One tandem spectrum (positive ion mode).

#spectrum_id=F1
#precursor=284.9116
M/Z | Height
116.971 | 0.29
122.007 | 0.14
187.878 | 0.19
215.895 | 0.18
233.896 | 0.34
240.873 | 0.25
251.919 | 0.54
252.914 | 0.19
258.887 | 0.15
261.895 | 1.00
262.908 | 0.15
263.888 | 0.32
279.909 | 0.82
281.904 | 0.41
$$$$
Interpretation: Reads as inorganic or metal-containing ion. (p = 0.65). Eluted at 810 s.

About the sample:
Source: Citrus sinensis
MS platform: maXis 4G
Study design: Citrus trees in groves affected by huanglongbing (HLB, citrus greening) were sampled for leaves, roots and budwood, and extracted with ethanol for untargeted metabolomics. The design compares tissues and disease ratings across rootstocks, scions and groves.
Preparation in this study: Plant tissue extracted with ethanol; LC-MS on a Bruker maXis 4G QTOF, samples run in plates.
Run details: genotype: rootstock: Swingle; strain: Hamlin; hlb disease rating: 3; material: Roots
Study: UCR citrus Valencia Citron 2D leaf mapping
